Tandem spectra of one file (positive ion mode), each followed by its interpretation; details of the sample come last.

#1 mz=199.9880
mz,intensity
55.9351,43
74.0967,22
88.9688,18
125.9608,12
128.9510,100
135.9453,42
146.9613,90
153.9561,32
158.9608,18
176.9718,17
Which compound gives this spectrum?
Likely inorganic or metal-containing ion. RT 8.9 min.

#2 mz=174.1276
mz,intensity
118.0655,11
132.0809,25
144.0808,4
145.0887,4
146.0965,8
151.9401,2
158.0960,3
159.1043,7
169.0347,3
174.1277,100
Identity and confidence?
[M+H]+ of C12H15N; probably 2,2,4-Trimethyl-1,2-dihydroquinoline, CC1=CC(C)(C)Nc2ccccc21 or a near isomer. Likely class: Quinolines and derivatives. RT 9.8 min.
Peak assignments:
174.1277 = C12H16N+ (precursor)
159.1043 = C11H13N+•
158.0960 = C11H12N+
146.0965 = C10H12N+
145.0887 = C10H11N+•
144.0808 = C10H10N+
132.0809 = C9H10N+
118.0655 = C8H8N+
Possible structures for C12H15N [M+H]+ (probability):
0.43 2,2,4-Trimethyl-1,2-dihydroquinoline, CC1=CC(C)(C)Nc2ccccc21
0.57 not listed

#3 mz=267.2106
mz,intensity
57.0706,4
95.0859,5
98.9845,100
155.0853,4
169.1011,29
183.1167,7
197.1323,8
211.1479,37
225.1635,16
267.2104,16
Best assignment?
The ion is C20H27+. Some main peaks are unassigned, so the spectrum may be mixed. RT 9.8 min.

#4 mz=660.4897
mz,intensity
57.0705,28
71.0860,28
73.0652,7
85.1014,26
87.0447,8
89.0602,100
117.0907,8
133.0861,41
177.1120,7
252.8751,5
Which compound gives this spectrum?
Tentatively CCCCCCCCCCOCCOCCOCCOCCOCCOCCOCCOCCOCCOCCOCCO or a related isomer (C32H66O12, [M+NH4]+). Likely class: Organooxygen compounds. RT 9.9 min.
Peak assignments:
177.1120 = C8H17O4+
133.0861 = C6H13O3+
117.0907 = C6H13O2+
89.0602 = C4H9O2+
87.0447 = C4H7O2+
85.1014 = C6H13+
73.0652 = C4H9O+
71.0860 = C5H11+
57.0705 = C4H9+
Possible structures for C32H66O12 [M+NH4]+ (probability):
0.60 CCCCCCCCCCOCCOCCOCCOCCOCCOCCOCCOCCOCCOCCOCCO
0.40 not listed

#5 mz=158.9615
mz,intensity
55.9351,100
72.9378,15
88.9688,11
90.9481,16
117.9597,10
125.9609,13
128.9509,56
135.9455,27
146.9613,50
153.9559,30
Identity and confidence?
Likely inorganic or metal-containing ion. RT 9.6 min.

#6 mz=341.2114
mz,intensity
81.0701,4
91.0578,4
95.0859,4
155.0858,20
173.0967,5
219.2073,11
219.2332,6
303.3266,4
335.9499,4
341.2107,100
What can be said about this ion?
Best ion formula, uncertain: C22H29O3+. RT 9.3 min.

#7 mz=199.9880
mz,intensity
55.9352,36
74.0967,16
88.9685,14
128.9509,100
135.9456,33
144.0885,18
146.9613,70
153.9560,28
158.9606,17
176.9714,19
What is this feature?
Likely inorganic or metal-containing ion. RT 8.5 min.

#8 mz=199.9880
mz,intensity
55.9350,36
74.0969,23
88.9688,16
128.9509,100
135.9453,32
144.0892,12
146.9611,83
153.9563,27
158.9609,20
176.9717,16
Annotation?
Likely inorganic or metal-containing ion. RT 7.5 min.

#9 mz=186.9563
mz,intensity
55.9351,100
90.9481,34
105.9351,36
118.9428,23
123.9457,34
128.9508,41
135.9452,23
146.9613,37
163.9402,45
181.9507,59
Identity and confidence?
Likely inorganic or metal-containing ion. RT 8.8 min.

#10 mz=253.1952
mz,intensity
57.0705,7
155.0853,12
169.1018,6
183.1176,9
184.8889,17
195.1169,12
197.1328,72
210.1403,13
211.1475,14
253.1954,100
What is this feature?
Best ion formula, uncertain: C19H25+. This spectrum alone may not be enough to confirm it. RT 9.3 min.
Peak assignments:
253.1954 = C19H25+ (precursor)
210.1403 = C16H18+•
197.1328 = C15H17+
195.1169 = C15H15+
183.1176 = C14H15+
169.1018 = C13H13+
155.0853 = C12H11+
57.0705 = C4H9+

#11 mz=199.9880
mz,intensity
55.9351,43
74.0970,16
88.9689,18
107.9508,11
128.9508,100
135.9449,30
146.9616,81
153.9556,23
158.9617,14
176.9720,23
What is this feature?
Likely inorganic or metal-containing ion. RT 8.1 min.

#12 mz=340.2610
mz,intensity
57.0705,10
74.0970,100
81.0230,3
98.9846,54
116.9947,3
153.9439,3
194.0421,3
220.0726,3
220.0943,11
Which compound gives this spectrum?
Low-mass fragments fit 74.0970 C4H12N+, 57.0705 C4H9+. RT 9.8 min.

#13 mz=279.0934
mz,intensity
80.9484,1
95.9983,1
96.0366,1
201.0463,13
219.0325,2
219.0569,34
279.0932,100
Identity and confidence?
Best ion formula, uncertain: C18H16OP+. RT 7.8 min.

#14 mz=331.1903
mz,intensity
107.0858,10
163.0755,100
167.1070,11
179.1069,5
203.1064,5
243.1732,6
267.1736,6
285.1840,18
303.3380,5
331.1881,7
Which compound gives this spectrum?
Ion C20H27O4+, likely [M+H]+ of C20H26O4; structure open. RT 9.1 min.
Peak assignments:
331.1881 = C20H27O4+ (precursor)
203.1064 = C13H15O2+
179.1069 = C11H15O2+
167.1070 = C10H15O2+
163.0755 = C10H11O2+
107.0858 = C8H11+
Possible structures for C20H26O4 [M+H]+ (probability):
0.10 15-Hydroxy-7-oxodehydroabietic acid, CC(C)(O)c1ccc2c(c1)C(=O)CC1C(C)(C(=O)O)CCCC21C
0.04 CC(C)C1=CC(=O)C2=C(CCC3C(C)(C(=O)O)CCCC23C)C1=O
0.86 not listed

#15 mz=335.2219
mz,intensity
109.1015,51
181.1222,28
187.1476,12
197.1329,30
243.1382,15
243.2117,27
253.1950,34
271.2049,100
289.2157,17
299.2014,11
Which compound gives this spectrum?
Ion C20H31O4+, likely [M+H]+ of C20H30O4; structure open. RT 7.8 min.
Peak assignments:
299.2014 = C20H27O2+
253.1950 = C19H25+
243.2117 = C18H27+
187.1476 = C14H19+
181.1222 = C11H17O2+
109.1015 = C8H13+
Possible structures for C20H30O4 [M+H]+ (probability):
0.07 C=CC1(C)CC(O)C2(CCC3C(C)(C(=O)O)CCCC3(C)C2=O)C1
0.03 CC(C)C1(O)C=C2C(=O)CC3C(C)(C(=O)O)CCCC3(C)C2CC1
0.90 not listed

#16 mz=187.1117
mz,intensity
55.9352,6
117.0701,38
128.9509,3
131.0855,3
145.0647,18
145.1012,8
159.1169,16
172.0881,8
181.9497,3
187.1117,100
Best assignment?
Best ion formula, uncertain: C13H15O+. RT 9.8 min.
Peak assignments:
187.1117 = C13H15O+ (precursor)
172.0881 = C12H12O+•
159.1169 = C12H15+
145.1012 = C11H13+
145.0647 = C10H9O+
131.0855 = C10H11+
117.0701 = C9H9+

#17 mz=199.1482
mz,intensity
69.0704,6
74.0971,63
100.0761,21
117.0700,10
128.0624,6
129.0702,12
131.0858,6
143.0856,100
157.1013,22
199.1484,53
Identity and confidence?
Best ion formula, uncertain: C15H19+. RT 7.5 min.
Peak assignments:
199.1484 = C15H19+ (precursor)
157.1013 = C12H13+
143.0856 = C11H11+
131.0858 = C10H11+
129.0702 = C10H9+
117.0700 = C9H9+
69.0704 = C5H9+

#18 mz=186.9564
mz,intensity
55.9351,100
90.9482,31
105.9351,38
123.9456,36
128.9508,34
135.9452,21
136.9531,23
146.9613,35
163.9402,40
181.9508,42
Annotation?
Likely inorganic or metal-containing ion. RT 9.4 min.

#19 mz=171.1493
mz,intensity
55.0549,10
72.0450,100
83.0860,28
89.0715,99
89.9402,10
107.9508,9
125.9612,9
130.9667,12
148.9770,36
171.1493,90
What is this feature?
Ion C9H19N2O+, likely [M+H]+ of C9H18N2O; structure open. RT 7.7 min.
Peak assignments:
171.1493 = C9H19N2O+ (precursor)
89.0715 = C3H9N2O+
83.0860 = C6H11+
72.0450 = C3H6NO+
55.0549 = C4H7+
Possible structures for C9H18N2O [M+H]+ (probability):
0.49 3-Cyclohexyl-1,1-dimethylurea, CN(C)C(=O)NC1CCCCC1
0.51 not listed

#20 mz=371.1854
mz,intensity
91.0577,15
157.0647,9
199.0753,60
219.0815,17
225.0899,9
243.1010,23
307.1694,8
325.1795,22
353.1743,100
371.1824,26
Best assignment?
Ion C22H27O5+, likely [M+H]+ of C22H26O5; structure open. RT 8.5 min.
Peak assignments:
371.1824 = C22H27O5+ (precursor)
353.1743 = C22H25O4+
325.1795 = C21H25O3+
307.1694 = C21H23O2+
199.0753 = C13H11O2+
157.0647 = C11H9O+

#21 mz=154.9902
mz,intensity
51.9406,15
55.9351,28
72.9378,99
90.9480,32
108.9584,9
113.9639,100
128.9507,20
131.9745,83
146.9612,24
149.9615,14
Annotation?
Likely inorganic or metal-containing ion. RT 8.8 min.

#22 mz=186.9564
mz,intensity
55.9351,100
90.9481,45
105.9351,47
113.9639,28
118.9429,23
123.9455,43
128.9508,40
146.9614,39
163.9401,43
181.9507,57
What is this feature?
Likely inorganic or metal-containing ion. RT 7.7 min.

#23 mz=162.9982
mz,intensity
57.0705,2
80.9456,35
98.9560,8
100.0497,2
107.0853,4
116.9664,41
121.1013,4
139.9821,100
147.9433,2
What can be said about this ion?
Likely inorganic or metal-containing ion. RT 8.6 min.

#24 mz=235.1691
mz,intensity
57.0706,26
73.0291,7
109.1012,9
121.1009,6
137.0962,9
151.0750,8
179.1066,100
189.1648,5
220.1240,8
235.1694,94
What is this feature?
Ion C15H23O2+, likely [M+H]+ of C15H22O2; structure open. RT 9.5 min.
Peak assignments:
235.1694 = C15H23O2+ (precursor)
189.1648 = C14H21+
179.1066 = C11H15O2+
151.0750 = C9H11O2+
137.0962 = C9H13O+
121.1009 = C9H13+
109.1012 = C8H13+
73.0291 = C3H5O2+
57.0706 = C4H9+
Possible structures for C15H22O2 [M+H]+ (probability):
0.37 Petasol, C=C(C)C1CC2(C)C(=CC1=O)CCC(O)C2C
0.07 3,5-Ditert-butyl-4-hydroxybenzaldehyde, CC(C)(C)c1cc(C=O)cc(C(C)(C)C)c1O
0.56 not listed

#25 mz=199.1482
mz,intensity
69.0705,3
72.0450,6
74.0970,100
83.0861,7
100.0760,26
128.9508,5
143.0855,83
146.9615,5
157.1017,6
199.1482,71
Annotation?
Best ion formula, uncertain: C15H19+. RT 8.5 min.

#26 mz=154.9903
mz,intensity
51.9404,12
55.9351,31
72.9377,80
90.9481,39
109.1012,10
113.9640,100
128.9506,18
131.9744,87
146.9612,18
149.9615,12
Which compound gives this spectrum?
Likely inorganic or metal-containing ion. RT 7.9 min.

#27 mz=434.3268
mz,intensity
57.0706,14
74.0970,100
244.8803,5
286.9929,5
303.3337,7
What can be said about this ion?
Best ion formula, uncertain: C26H44NO4+. RT 7.5 min.
Peak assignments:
74.0970 = C4H12N+
57.0706 = C4H9+

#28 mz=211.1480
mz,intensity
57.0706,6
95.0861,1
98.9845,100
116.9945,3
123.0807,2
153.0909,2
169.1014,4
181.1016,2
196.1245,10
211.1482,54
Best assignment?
Best ion formula, uncertain: C16H19+. This spectrum alone may not be enough to confirm it. Some main peaks are unassigned, so the spectrum may be mixed. RT 9.8 min.

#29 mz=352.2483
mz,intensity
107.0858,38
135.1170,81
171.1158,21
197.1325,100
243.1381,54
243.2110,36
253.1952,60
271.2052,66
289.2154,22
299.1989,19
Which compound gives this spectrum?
Ion C20H34NO4+, likely [M+NH4]+ of C20H30O4; structure open. RT 9.6 min.
Peak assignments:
253.1952 = C19H25+
243.2110 = C18H27+
135.1170 = C10H15+
107.0858 = C8H11+

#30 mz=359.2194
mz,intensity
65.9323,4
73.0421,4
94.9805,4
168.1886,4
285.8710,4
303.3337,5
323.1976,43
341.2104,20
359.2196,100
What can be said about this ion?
The ion is C20H32NaO4+. RT 8.3 min.

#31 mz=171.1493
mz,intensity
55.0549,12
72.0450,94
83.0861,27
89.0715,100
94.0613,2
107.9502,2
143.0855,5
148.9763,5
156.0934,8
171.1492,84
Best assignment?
Ion C9H19N2O+, likely [M+H]+ of C9H18N2O; structure open. RT 9.8 min.
Peak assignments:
171.1492 = C9H19N2O+ (precursor)
89.0715 = C3H9N2O+
83.0861 = C6H11+
72.0450 = C3H6NO+
55.0549 = C4H7+
Possible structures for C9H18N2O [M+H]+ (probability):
0.24 3-Cyclohexyl-1,1-dimethylurea, CN(C)C(=O)NC1CCCCC1
0.76 not listed

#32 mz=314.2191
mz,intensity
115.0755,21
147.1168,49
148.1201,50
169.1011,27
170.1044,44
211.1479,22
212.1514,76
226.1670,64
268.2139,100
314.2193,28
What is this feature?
The ion is C21H29O2+. What was isolated is the M+1 isotope of that ion. RT 9.5 min.

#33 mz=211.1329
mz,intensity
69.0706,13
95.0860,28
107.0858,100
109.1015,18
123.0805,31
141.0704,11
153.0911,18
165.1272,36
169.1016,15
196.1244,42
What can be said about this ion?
Ion C12H19O3+, likely [M+H]+ of C12H18O3; structure open. RT 9.7 min.
Peak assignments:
165.1272 = C11H17O+
153.0911 = C9H13O2+
141.0704 = C11H9+
123.0805 = C8H11O+
109.1015 = C8H13+
107.0858 = C8H11+
95.0860 = C7H11+
69.0706 = C5H9+

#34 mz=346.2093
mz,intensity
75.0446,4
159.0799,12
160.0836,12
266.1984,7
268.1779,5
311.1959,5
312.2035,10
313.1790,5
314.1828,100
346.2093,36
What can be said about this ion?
Best ion formula, uncertain: C21H29O4+. What was isolated is the M+1 isotope of that ion. RT 7.6 min.

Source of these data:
Acquired on: Q Exactive HF
Run type: blank
Data set: Optimization of Solid Phase Extraction for non-targeted LC-MS/MS analysis of river dissolved organic matter
Tags: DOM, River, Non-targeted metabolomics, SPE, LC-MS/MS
